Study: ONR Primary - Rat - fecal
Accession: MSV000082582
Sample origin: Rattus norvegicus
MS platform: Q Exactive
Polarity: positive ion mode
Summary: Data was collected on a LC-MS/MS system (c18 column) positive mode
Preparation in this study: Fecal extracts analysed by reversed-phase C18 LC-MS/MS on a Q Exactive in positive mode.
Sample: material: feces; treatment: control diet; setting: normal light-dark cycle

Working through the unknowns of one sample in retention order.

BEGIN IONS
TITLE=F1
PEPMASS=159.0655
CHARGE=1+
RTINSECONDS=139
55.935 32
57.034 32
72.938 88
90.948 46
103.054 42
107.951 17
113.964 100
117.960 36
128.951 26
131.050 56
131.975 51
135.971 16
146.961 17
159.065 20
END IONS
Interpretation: Ion formula probably C7H11O4+. This scan alone may not settle the call. Much of the strong signal is not assigned to this ion.

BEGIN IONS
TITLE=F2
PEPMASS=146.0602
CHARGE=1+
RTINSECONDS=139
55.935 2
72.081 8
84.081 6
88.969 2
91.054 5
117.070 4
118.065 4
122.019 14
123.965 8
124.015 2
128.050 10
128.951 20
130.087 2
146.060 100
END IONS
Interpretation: Ion formula probably C9H8NO+.

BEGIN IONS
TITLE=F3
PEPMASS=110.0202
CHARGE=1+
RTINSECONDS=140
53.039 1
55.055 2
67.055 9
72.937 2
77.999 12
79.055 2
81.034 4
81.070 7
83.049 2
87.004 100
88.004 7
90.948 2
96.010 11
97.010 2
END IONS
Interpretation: Probably not a sample metabolite as such: magnesium adduct ion, MgC2H4N3O+. This scan alone may not settle the call. Confidence 0.90.

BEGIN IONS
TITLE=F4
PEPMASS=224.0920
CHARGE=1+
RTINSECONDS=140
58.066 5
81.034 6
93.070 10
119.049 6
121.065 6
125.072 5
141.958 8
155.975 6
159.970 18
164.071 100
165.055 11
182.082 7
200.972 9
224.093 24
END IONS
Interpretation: Ion formula probably C11H14NO4+. Confidence 0.63.
Peak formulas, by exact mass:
- 58.066 C3H8N+
- 81.034 C5H5O+
- 93.070 C7H9+
- 119.049 C8H7O+
- 121.065 C8H9O+
- 164.071 C9H10NO2+
- 165.055 C9H9O3+
- 182.082 C9H12NO3+
- 224.093 precursor

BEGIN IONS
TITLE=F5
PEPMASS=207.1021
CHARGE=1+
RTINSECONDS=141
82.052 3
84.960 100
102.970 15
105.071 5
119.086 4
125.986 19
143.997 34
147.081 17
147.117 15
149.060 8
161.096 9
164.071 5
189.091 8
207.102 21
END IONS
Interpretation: Probably not a sample metabolite as such: calcium adduct ion, CaC6H19N2O3+. Confidence 0.75.

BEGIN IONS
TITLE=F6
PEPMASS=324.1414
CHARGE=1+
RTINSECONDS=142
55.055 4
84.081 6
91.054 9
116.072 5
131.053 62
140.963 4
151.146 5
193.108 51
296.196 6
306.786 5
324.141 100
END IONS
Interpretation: By mass alone: 91.054 C7H7+, 84.081 C5H10N+, 55.055 C4H7+.

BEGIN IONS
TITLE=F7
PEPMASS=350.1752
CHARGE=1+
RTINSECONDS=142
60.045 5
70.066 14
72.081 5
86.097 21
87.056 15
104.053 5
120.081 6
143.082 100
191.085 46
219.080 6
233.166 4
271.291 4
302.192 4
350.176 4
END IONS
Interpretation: Likely formula C14H27N3O5S ([M+H]+, ion C14H28N3O5S+). Likely class: Carboxylic acids and derivatives. Confidence 0.99.
Peak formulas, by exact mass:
- 60.045 C2H6NO+
- 70.066 C4H8N+
- 72.081 C4H10N+
- 86.097 C5H12N+
- 87.056 C3H7N2O+
- 104.053 C4H10NS+
- 120.081 C8H10N+
- 143.082 C6H11N2O2+
- 191.085 C7H15N2O2S+
- 219.080 C8H15N2O3S+
- 350.176 precursor
Ranked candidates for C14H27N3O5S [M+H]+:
- Ser-Met-Leu, CSCCC(NC(=O)C(N)CO)C(=O)NC(CC(C)C)C(=O)O: 0.20
- Ser-Met-Ile, CCC(C)C(NC(=O)C(CCSC)NC(=O)C(N)CO)C(=O)O: 0.10
- not listed: 0.70

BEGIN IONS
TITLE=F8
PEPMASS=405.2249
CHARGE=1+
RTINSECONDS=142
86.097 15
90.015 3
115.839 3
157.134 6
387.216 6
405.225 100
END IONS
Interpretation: Formula candidates: C19H29N6O4+ 0.09. Losses from the precursor: H2O to 387.216. By mass alone: 157.134 C8H17N2O+, 86.097 C5H12N+. Commonly read as 86.097 (leucine or isoleucine immonium), though other structures fit.

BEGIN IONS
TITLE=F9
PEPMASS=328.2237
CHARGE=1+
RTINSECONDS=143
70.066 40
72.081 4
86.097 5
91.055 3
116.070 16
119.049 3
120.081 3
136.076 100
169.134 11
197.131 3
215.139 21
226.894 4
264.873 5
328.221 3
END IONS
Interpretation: [M+H]+ of C16H29N3O4; a weak lead is Ile-Pro-Val, CCC(C)C(N)C(=O)N1CCCC1C(=O)NC(C(=O)O)C(C)C or something close to it. Confidence 0.52.
Peak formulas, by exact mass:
- 70.066 C4H8N+
- 86.097 C5H12N+
- 116.070 C5H10NO2+
- 136.076 C8H10NO+
- 169.134 C9H17N2O+
- 215.139 C10H19N2O3+
- 328.221 precursor

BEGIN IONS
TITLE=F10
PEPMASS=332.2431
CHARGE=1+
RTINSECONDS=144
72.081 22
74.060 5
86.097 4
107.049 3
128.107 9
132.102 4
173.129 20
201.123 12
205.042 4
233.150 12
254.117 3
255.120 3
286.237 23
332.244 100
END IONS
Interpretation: Ion formula probably C17H34NO5+. Confidence 0.53.
Peak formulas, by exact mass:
- 72.081 C4H10N+
- 74.060 C3H8NO+
- 86.097 C5H12N+
- 107.049 C7H7O+
- 128.107 C7H14NO+
- 132.102 C6H14NO2+
- 286.237 C16H32NO3+
- 332.244 precursor

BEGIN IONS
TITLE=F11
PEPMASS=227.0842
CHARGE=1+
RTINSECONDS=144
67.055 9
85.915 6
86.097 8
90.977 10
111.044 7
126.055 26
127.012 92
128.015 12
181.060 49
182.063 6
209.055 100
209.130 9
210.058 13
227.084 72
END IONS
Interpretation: Ion formula probably C10H15N2O2S+. This scan alone may not settle the call. Much of the strong signal is not assigned to this ion.

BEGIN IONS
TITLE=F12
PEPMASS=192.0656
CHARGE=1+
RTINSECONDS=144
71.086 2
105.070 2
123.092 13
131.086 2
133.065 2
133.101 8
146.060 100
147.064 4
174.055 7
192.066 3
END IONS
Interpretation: Tentatively 5-hydroxyindole-3-acetic acid, O=C(O)Cc1c[nH]c2ccc(O)cc12 (C10H9NO3, [M+H]+). Likely class: Indoles and derivatives. Confidence 0.55.
Peak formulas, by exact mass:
- 146.060 C9H8NO+
- 174.055 C10H8NO2+
- 192.066 precursor
Ranked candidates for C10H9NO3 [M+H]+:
- 5-hydroxyindole-3-acetic acid, O=C(O)Cc1c[nH]c2ccc(O)cc12: 0.55
- (2-oxo-2,3-dihydro-1H-indol-3-yl)acetic acid, O=C(O)CC1C(O)=Nc2ccccc21: 0.07
- not listed: 0.38

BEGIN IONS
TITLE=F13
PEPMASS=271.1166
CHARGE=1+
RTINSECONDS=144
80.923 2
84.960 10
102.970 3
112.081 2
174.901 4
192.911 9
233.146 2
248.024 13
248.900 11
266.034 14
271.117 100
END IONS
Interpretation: Ion formula probably C13H19O6+. This scan alone may not settle the call.

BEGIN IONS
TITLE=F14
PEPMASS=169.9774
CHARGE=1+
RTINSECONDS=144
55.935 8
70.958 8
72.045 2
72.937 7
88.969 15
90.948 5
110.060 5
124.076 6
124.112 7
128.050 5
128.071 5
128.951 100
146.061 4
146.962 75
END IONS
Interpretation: Likely inorganic or metal-containing ion. Confidence 0.80.

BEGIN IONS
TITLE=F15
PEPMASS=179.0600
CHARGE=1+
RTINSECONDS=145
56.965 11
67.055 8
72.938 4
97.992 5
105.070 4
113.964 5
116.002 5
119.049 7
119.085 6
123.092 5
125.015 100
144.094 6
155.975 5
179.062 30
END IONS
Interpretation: Likely formula C11H11Cl ([M+H]+, ion C11H12Cl+). Likely class: Benzene and substituted derivatives. Confidence 0.80.
Peak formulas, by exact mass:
- 67.055 C5H7+
- 105.070 C8H9+
- 119.085 C9H11+
- 125.015 C7H6Cl+
- 179.062 precursor

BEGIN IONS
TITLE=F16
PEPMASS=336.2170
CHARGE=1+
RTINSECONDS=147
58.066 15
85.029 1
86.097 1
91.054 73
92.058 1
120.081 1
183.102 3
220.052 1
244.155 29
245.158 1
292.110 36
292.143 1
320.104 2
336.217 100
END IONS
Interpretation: Ion formula probably C19H30NO4+. Confidence 0.74.
Peak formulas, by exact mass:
- 58.066 C3H8N+
- 91.054 C7H7+
- 183.102 C10H15O3+
- 244.155 C12H22NO4+
- 336.217 precursor

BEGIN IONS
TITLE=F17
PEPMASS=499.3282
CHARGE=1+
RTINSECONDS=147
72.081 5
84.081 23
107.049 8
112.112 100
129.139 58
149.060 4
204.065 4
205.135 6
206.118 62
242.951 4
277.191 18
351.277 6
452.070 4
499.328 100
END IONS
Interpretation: [M+H]+ of C28H42N4O4; a weak lead is O=C(CCc1ccccc1O)NCCCNCCCCNCCCNC(=O)CCc1ccccc1O or something close to it. Likely class: Phenols. Confidence 0.51.
Peak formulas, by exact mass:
- 72.081 C4H10N+
- 84.081 C5H10N+
- 107.049 C7H7O+
- 112.112 C7H14N+
- 129.139 C7H17N2+
- 149.060 C9H9O2+
- 204.065 C11H10NO3+
- 205.135 C12H17N2O+
- 206.118 C12H16NO2+
- 277.191 C16H25N2O2+
- 499.328 precursor
Ranked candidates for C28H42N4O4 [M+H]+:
- O=C(CCc1ccccc1O)NCCCNCCCCNCCCNC(=O)CCc1ccccc1O: 0.17
- NCCCNCCCCN(CCCNC(=O)CCc1ccc(O)cc1)C(=O)CCc1ccc(O)cc1 (in silico): 0.07
- O=C(CCc1ccc(O)cc1)NCCCNCCCCNCCCNC(=O)CCc1ccc(O)cc1: 0.04
- not listed: 0.72

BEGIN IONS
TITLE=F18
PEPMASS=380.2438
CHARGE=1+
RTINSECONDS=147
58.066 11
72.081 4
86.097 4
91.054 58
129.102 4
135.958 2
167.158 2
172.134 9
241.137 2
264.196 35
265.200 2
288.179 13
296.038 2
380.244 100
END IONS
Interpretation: Ion formula probably C21H34NO5+. Confidence 0.79.
Peak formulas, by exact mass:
- 58.066 C3H8N+
- 72.081 C4H10N+
- 86.097 C5H12N+
- 91.054 C7H7+
- 172.134 C9H18NO2+
- 264.196 C16H26NO2+
- 380.244 precursor

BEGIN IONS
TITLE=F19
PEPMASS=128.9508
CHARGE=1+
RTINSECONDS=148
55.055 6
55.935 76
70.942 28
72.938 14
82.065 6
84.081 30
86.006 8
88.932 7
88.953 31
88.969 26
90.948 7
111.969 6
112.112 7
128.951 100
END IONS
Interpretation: Likely inorganic or metal-containing ion. Confidence 0.80.

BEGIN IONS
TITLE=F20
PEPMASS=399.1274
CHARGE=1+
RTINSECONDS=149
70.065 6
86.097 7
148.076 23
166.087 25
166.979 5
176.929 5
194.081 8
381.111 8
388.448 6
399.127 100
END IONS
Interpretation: [M+Na]+ of C17H20N4O6, probably Riboflavin, Cc1cc2nc3c(=O)[nH]c(=O)nc-3n(CC(O)C(O)C(O)CO)c2cc1C. Confidence 0.83.
Peak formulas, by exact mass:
- 70.065 C4H8N+
- 86.097 C5H12N+
- 148.076 C9H10NO+
- 166.087 C9H12NO2+
- 194.081 C10H12NO3+
- 399.127 precursor
Ranked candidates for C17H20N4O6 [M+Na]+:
- Riboflavin, Cc1cc2nc3c(=O)[nH]c(=O)nc-3n(CC(O)C(O)C(O)CO)c2cc1C: 0.83
- not listed: 0.17

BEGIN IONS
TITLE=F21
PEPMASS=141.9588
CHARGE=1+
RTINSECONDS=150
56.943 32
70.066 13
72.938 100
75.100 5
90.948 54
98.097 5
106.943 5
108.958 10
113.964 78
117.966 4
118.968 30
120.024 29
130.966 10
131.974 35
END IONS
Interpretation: Likely inorganic or metal-containing ion. Confidence 0.80.

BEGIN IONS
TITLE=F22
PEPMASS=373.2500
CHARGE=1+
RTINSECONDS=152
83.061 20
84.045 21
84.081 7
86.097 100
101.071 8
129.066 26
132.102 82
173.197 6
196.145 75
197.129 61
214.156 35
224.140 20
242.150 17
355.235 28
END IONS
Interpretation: Ion formula probably C22H33N2O3+. Confidence 0.63.
Peak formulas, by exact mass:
- 83.061 C4H7N2+
- 84.045 C4H6NO+
- 84.081 C5H10N+
- 86.097 C5H12N+
- 101.071 C4H9N2O+
- 129.066 C5H9N2O2+
- 132.102 C6H14NO2+
- 197.129 C10H17N2O2+

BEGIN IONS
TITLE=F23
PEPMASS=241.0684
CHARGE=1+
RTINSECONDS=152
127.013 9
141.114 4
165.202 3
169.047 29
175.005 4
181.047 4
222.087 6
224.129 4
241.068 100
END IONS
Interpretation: Likely formula C9H14O6 ([M+Na]+, ion C9H14NaO6+). Confidence 0.75.
Peak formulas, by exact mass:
- 169.047 C6H10NaO4+
- 181.047 C7H10NaO4+
- 241.068 precursor
Ranked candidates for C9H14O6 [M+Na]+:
- triacetin, CC(=O)OCC(COC(C)=O)OC(C)=O: 0.49
- not listed: 0.51

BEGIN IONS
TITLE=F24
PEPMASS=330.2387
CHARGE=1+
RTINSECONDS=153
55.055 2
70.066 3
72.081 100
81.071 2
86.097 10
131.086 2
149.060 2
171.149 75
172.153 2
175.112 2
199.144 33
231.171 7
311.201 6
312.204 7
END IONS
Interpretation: Likely formula C16H31N3O4 ([M+H]+, ion C16H32N3O4+). Confidence 0.98.
Peak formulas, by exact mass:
- 72.081 C4H10N+
- 86.097 C5H12N+
- 171.149 C9H19N2O+
- 199.144 C10H19N2O2+
- 231.171 C11H23N2O3+
Ranked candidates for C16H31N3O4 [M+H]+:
- Val-Val-Leu, CC(C)CC(NC(=O)C(NC(=O)C(N)C(C)C)C(C)C)C(=O)O: 0.29
- Val-Val-Ile, CCC(C)C(NC(=O)C(NC(=O)C(N)C(C)C)C(C)C)C(=O)O: 0.18
- not listed: 0.53

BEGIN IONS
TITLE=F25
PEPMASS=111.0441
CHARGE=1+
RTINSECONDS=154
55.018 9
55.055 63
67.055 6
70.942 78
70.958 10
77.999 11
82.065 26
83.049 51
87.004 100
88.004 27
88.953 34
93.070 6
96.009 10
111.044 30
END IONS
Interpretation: Likely formula C6H6O2 ([M+H]+, ion C6H7O2+). Much of the strong signal is not assigned to this ion.

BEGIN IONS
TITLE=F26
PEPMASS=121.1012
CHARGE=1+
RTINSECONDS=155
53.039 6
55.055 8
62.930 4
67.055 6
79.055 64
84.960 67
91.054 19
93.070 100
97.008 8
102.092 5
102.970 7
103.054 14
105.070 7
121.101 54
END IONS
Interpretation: Likely formula C9H14O ([M+H-H2O]+, ion C9H13+). This scan alone may not settle the call. Confidence 0.72.
Peak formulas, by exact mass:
- 53.039 C4H5+
- 55.055 C4H7+
- 67.055 C5H7+
- 79.055 C6H7+
- 91.054 C7H7+
- 93.070 C7H9+
- 105.070 C8H9+
- 121.101 precursor
Ranked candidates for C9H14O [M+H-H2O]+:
- cyclonona-2,6-dien-1-ol, OC1C=CCCC=CCC1: 0.05
- nona-3,5,7-trien-2-ol, CC=CC=CC=CC(C)O: 0.03
- not listed: 0.92

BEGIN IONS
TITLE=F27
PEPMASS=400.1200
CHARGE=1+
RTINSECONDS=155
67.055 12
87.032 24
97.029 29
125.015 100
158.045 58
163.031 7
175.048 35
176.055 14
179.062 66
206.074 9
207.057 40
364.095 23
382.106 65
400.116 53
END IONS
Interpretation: By mass alone: 158.045 C6H8NO4+, 97.029 C5H5O2+, 67.055 C5H7+.

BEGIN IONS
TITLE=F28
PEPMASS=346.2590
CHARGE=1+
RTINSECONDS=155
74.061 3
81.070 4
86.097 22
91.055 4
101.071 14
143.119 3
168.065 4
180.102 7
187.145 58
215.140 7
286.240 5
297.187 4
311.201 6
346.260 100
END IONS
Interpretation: Ion formula probably C18H36NO5+. The call may need more than this one scan.

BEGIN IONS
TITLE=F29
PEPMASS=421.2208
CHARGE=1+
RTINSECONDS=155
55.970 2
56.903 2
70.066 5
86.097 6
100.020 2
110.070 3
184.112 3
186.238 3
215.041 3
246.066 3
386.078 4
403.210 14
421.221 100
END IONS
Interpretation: By mass alone: 86.097 C5H12N+, 70.066 C4H8N+. Commonly read as 86.097 (leucine or isoleucine immonium), 70.066 (proline immonium), though other structures fit.
